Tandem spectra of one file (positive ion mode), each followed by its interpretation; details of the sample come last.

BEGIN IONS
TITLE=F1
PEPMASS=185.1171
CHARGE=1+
67.0540 29 C5H7+ loss of C5H10O3
69.0700 63 C5H9+ loss of C5H8O3
79.0543 46 C6H7+ loss of C4H10O3
81.0698 52 C6H9+ loss of C4H8O3
83.0489 35 C5H7O+ loss of C5H10O2
93.0700 36 C7H9+ loss of C3H8O3
107.0859 49 C8H11+ loss of C2H6O3
121.1012 64 C9H13+ loss of CH2O2 + H2O
126.0911 99
129.0693 47
130.9588 29
139.1114 68 C9H15O+ loss of CH2O2
143.0857 89
185.1148 100
END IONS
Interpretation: Composition C10H17O3+; not identified further. Likely class: Lactones. Confidence 1.00. Retention time: 12.1 min.
Possible structures for C10H18O4 [M+H-H2O]+ (probability): Sebacic acid, O=C(O)CCCCCCCCC(=O)O, p=30%; other, p=70%

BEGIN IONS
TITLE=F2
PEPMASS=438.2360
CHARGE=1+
83.0854 2
126.0913 9 C7H12NO+
130.0651 100 C9H8N+
166.0863 3
184.0961 5 C9H14NO3+
255.1487 3
291.1703 16 C16H23N2O3+ loss of C9H9NO
309.1805 14 C16H25N2O4+ loss of C9H7N
438.2397 17 C25H32N3O4+ (precursor)
END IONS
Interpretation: Likely formula C25H31N3O4 ([M+H]+, ion C25H32N3O4+). Confidence 0.75. Retention time: 12.7 min.

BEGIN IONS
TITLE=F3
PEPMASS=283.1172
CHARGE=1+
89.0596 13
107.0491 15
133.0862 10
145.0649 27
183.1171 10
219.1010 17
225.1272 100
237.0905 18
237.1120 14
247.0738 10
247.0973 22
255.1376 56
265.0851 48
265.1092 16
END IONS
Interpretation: Best ion formula, uncertain: C14H19O6+. Retention time: 12.2 min.

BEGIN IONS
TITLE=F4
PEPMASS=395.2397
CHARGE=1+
81.0699 4 C6H9+
83.0850 2 C6H11+
99.0440 2 C5H7O2+
105.0703 2 C8H9+
126.0911 2
155.0703 6 C8H11O3+
167.1064 2 C10H15O2+
333.2054 3
333.2399 17 C19H34NaO3+ loss of CH2O3
341.2108 3
349.1989 5 C18H30NaO5+ loss of C2H6O
359.2214 5
377.2297 6 C20H34NaO5+ loss of H2O
395.2404 100 C20H36NaO6+ (precursor)
END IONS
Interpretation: Best ion formula, uncertain: C20H36NaO6+. Confidence 0.70. Retention time: 12.7 min.

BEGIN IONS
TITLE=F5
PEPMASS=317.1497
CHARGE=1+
138.0912 7 C8H12NO+ loss of C9H9NO3
155.0698 9 C8H11O3+ loss of C9H10N2O
180.0651 6 C9H10NO3+ loss of C8H11NO
197.1320 5 C15H17+ loss of C2H4N2O4
253.1947 10
257.1281 6 C15H17N2O2+ loss of C2H4O2
271.1445 19 C16H19N2O2+ loss of CH2O2
271.2047 16
273.1606 6 C16H21N2O2+ loss of CO2
281.1286 5 C17H17N2O2+ loss of 2 H2O
299.1389 57 C17H19N2O3+ loss of H2O
299.1997 26
299.2359 6
317.1482 100 C17H21N2O4+ (precursor)
END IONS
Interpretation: Likely formula C17H20N2O4 ([M+H]+, ion C17H21N2O4+). Confidence 0.84. Retention time: 12.6 min.

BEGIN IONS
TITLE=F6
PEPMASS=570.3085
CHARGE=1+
70.0653 3
161.1324 3
255.2104 3
273.2208 14 C19H29O+
383.2936 16 C26H39O2+ loss of C3H9NO6S
412.3207 19 C27H42NO2+ loss of C2H6O6S
430.3311 92 C27H44NO3+ loss of C2H4O5S
472.3414 13 C29H46NO4+ loss of H2O4S
490.3522 100 C29H48NO5+ loss of SO3
510.2882 24 C27H44NO6S+ loss of C2H4O2
552.3015 4
570.3127 22 C29H48NO8S+ (precursor)
END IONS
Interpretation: Likely formula C29H47NO8S ([M+H]+, ion C29H48NO8S+). Likely class: Steroids and steroid derivatives. Confidence 0.86. Retention time: 12.7 min.

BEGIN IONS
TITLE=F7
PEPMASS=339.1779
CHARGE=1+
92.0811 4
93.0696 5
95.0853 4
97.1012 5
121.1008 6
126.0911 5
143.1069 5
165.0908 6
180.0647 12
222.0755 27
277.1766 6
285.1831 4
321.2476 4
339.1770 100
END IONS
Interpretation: Low-mass fragments fit 143.1069 C8H15O2+, 126.0911 C7H12NO+, 121.1008 C9H13+, 97.1012 C7H13+, 95.0853 C7H11+, 93.0696 C7H9+. Retention time: 12.8 min.

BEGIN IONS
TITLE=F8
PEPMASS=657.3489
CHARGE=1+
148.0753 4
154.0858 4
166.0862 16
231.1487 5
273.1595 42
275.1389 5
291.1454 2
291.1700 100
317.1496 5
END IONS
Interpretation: Candidate ion formulas, none certain: C34H49N4O9+, score 0.11. Retention time: 12.1 min.

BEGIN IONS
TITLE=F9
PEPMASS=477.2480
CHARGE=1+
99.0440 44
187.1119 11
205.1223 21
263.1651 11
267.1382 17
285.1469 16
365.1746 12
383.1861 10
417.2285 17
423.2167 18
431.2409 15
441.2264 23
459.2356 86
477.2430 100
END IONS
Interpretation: Neutral losses: 2 H2O to 441.2264, 3 H2O to 423.2167. Low-mass fragments fit 99.0440 C5H7O2+. Retention time: 12.6 min.

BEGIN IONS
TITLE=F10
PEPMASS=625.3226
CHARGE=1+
124.0757 11 C7H10NO+
126.0914 100 C7H12NO+
164.0706 61 C9H10NO2+
166.0860 33 C9H12NO2+
182.0811 94 C9H12NO3+
184.0969 53 C9H14NO3+
273.1593 13 C16H21N2O2+
275.1757 16 C16H23N2O2+
289.1539 14 C16H21N2O3+
291.1696 56 C16H23N2O3+
307.1647 13 C16H23N2O4+
309.1805 13 C16H25N2O4+
315.1352 16
607.3116 9 C33H43N4O7+ loss of H2O
END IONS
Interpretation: Best ion formula, uncertain: C33H45N4O8+. Confidence 0.74. Retention time: 12.4 min.

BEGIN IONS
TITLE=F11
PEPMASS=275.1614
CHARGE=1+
83.0854 12 C6H11+ loss of C9H13NaO3
105.0699 7 C8H9+ loss of C7H15NaO3
107.0856 6 C8H11+ loss of C7H13NaO3
119.0853 8 C9H11+ loss of C6H13NaO3
121.0646 6 C8H9O+ loss of C7H15NaO2
126.0910 18
133.1011 14 C10H13+ loss of C5H11NaO3
147.1168 10 C11H15+ loss of C4H9NaO3
149.0597 24 C9H9O2+ loss of C6H15NaO
150.0915 26
239.1788 6
257.1535 7
257.1901 9
275.1624 100 C15H24NaO3+ (precursor)
END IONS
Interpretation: Composition C15H24NaO3+; not identified further. Another ion of the same compound would help confirm this. Confidence 0.93. Retention time: 12.5 min.

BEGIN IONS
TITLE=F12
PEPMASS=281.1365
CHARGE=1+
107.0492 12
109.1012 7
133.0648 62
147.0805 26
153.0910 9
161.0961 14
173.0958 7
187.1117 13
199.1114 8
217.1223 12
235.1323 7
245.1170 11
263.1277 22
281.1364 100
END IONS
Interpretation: Neutral losses: CH2O2 to 235.1323. Low-mass fragments fit 109.1012 C8H13+, 107.0492 C7H7O+. Retention time: 12.4 min.

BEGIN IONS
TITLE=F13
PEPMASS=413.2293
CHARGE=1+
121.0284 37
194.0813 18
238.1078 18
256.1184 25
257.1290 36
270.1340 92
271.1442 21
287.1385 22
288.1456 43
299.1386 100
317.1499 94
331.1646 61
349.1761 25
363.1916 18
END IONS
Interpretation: No confident match or formula. Retention time: 12.3 min.

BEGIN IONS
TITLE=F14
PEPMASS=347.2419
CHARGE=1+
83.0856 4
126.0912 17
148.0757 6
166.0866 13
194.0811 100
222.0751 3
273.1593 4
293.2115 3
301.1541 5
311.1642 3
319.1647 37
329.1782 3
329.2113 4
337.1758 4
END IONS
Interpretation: Low-mass fragments fit 166.0866 C9H12NO2+, 126.0912 C7H12NO+. Retention time: 12.8 min.

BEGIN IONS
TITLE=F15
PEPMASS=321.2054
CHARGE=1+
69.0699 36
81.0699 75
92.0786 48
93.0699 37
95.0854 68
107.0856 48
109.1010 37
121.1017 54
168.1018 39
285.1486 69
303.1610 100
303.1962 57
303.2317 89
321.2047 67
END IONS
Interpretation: Best ion formula, uncertain: C19H29O4+. Retention time: 12.6 min.

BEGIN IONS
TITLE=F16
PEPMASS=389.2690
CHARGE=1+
145.1013 23 C11H13+
197.1321 12 C15H17+ loss of C9H20O4
211.1483 13 C16H19+ loss of C8H18O4
247.1687 13 C16H23O2+ loss of C8H14O2
264.0835 12
307.2420 33 C23H31+ loss of CH6O4
317.2263 16 C24H29+ loss of H8O4
325.2520 43 C23H33O+ loss of CH2O2 + H2O
335.2363 36 C24H31O+ loss of 3 H2O
341.2479 16 C23H33O2+ loss of CH4O2
343.2624 20 C23H35O2+ loss of CH2O2
353.2469 100 C24H33O2+ loss of 2 H2O
371.2577 54 C24H35O3+ loss of H2O
389.2721 37 C24H37O4+ (precursor)
END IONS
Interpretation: Best ion formula, uncertain: C24H37O4+. A better scan would help confirm this. Confidence 0.68. Retention time: 12.2 min.

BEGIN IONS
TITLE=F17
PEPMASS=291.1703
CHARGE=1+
55.0545 8 C4H7+
81.0699 3
83.0854 33 C6H11+
95.0855 3
107.0854 3
121.1010 3
126.0913 100 C7H12NO+ loss of C9H11NO2
135.0805 3
138.0912 3
145.1015 3
166.0862 36 C9H12NO2+ loss of C7H11NO
178.0863 4 C10H12NO2+ loss of C6H11NO
255.1758 3
273.1846 14
END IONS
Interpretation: Best ion formula, uncertain: C16H23N2O3+. Confidence 0.68. Retention time: 12.8 min.

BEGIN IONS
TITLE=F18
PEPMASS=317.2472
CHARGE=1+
67.0543 18 C5H7+
95.0855 16 C7H11+
109.1010 19 C8H13+
155.0697 22
159.1165 15 C12H15+ loss of C9H18O2
229.1334 15
233.1532 15 C15H21O2+ loss of C6H12
253.1947 18 C19H25+ loss of C2H8O2
271.1443 43
271.2054 31 C19H27O+ loss of C2H6O
299.1383 100
299.2000 45
299.2359 17 C21H31O+ loss of H2O
317.2470 92 C21H33O2+ (precursor)
END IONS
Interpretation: Likely formula C21H32O2 ([M+H]+, ion C21H33O2+). Confidence 0.75. Retention time: 12.5 min.

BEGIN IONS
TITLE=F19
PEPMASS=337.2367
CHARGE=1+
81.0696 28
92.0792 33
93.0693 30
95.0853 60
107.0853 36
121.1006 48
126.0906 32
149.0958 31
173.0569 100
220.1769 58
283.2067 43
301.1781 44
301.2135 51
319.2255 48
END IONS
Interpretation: Composition C20H33O4+; not identified further. Retention time: 12.8 min.

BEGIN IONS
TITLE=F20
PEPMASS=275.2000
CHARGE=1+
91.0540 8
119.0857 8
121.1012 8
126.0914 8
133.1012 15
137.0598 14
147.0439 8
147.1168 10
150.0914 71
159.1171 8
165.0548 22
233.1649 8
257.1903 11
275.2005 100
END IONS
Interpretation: Best ion formula, uncertain: C18H27O2+. Retention time: 12.6 min.

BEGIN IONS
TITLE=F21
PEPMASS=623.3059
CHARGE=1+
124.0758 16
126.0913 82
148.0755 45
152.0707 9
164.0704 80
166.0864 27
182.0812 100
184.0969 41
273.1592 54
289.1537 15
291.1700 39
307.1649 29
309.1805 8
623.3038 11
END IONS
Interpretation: Low-mass fragments fit 166.0864 C9H12NO2+, 152.0707 C8H10NO2+, 126.0913 C7H12NO+, 124.0758 C7H10NO+. Candidate ion formulas, none certain: C33H43N4O8+, score 0.10. Retention time: 12.3 min.

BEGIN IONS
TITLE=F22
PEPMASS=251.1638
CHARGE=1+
81.0698 13 C6H9+ loss of C9H14O3
95.0855 21 C7H11+ loss of C8H12O3
109.1011 16 C8H13+ loss of C7H10O3
126.0912 13
135.0803 18 C9H11O+ loss of C6H12O2
145.1010 15 C11H13+ loss of C4H10O3
173.1319 16 C13H17+ loss of C2H6O3
187.1478 13 C14H19+ loss of CH2O2 + H2O
205.1223 18 C13H17O2+ loss of C2H6O
205.1583 16 C14H21O+ loss of CH2O2
215.1430 15 C15H19O+ loss of 2 H2O
233.1165 25
233.1529 74 C15H21O2+ loss of H2O
251.1639 100 C15H23O3+ (precursor)
END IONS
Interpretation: Likely formula C15H22O3 ([M+H]+, ion C15H23O3+). Confidence 0.84. Retention time: 12.2 min.

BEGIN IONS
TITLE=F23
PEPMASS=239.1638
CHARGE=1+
81.0699 25 C6H9+ loss of C8H14O3
89.0596 22
95.0855 25 C7H11+ loss of C7H12O3
109.1013 17 C8H13+ loss of C6H10O3
123.0804 31 C8H11O+ loss of C6H12O2
137.0961 20 C9H13O+ loss of C5H10O2
175.1484 28 C13H19+ loss of CH2O2 + H2O
185.1321 31 C14H17+ loss of 3 H2O
193.1591 24 C13H21O+ loss of CH2O2
195.1496 30
203.1429 49 C14H19O+ loss of 2 H2O
221.1320 42
221.1535 100 C14H21O2+ loss of H2O
239.1633 44 C14H23O3+ (precursor)
END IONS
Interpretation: Likely formula C14H22O3 ([M+H]+, ion C14H23O3+). Confidence 0.82. Retention time: 12.1 min.

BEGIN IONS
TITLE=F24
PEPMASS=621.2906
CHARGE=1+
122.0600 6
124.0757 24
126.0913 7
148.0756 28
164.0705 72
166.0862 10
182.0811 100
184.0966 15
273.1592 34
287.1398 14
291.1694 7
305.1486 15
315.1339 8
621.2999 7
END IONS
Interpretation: Low-mass fragments fit 126.0913 C7H12NO+, 124.0757 C7H10NO+, 122.0600 C7H8NO+. Candidate ion formulas, none certain: C33H41N4O8+, score 0.22. Retention time: 12.2 min.

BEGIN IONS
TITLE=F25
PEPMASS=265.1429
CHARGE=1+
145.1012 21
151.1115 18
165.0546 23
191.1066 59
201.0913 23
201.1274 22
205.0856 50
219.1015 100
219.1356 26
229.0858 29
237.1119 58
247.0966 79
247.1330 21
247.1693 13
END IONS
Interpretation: Neutral losses: H2O to 247.1330, C2H4 to 237.1119, C2H6O to 219.1015, CH2O2 + H2O to 201.1274. Low-mass fragments fit 151.1115 C10H15O+, 145.1012 C11H13+. Retention time: 12.6 min.

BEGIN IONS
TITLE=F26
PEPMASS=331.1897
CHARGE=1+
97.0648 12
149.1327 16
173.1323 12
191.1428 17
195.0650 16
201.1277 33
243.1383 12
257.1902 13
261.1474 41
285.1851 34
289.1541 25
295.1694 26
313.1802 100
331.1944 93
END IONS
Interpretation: Neutral losses: H2O to 313.1802, 2 H2O to 295.1694, CH2O2 to 285.1851, C2H2O3 to 257.1902. Low-mass fragments fit 173.1323 C13H17+, 149.1327 C11H17+, 97.0648 C6H9O+. Retention time: 12.5 min.

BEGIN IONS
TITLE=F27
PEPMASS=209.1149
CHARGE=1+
67.0545 9 C5H7+ loss of C5H11NaO3
81.0698 14 C6H9+ loss of C4H9NaO3
93.0697 9 C7H9+ loss of C3H9NaO3
95.0856 18 C7H11+ loss of C3H7NaO3
97.0648 6 C6H9O+ loss of C4H9NaO2
107.0857 15 C8H11+ loss of C2H7NaO3
145.1012 8
149.0960 10 C10H13O+ loss of H5NaO2
149.1324 11
163.1119 16
163.1479 6
173.1323 8
191.1066 18
209.1149 100 C10H18NaO3+ (precursor)
END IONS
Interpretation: Best ion formula, uncertain: C10H18NaO3+. This spectrum alone may not be enough to confirm it. Confidence 0.59. Retention time: 12.4 min.

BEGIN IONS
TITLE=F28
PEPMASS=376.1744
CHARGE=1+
135.1493 3
210.1277 14 C15H16N+ loss of C5H10O6
226.1222 3
228.1383 9 C15H18NO+ loss of C5H8O5
236.1072 5
254.1176 15 C16H16NO2+ loss of C4H10O4
268.1326 3
274.1135 5
274.1435 100 C16H20NO3+ loss of C4H6O3
300.1232 35 C17H18NO4+ loss of C3H8O2
314.1377 18 C18H20NO4+ loss of C2H6O2
330.2058 4
332.1491 15 C18H22NO5+ loss of C2H4O
376.1751 5 C20H26NO6+ (precursor)
END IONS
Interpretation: Best ion formula, uncertain: C20H26NO6+. Confidence 0.61. Retention time: 12.2 min.

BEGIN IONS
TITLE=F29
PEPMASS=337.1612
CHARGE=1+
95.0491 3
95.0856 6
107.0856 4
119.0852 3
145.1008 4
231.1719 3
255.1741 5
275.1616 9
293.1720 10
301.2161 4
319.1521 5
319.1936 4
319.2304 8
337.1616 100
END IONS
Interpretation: Neutral losses: CO2 to 293.1720. Low-mass fragments fit 145.1008 C11H13+, 119.0852 C9H11+, 107.0856 C8H11+, 95.0856 C7H11+, 95.0491 C6H7O+. Retention time: 12.4 min.

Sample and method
Sample origin: Homo sapiens
Method: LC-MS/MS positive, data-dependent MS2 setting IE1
Material: stool
Extract: lyophilized
Treatment: vegan diet
Dataset: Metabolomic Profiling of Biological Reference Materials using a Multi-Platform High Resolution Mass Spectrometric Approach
Keywords: Metabolomics, Biofluid
Repository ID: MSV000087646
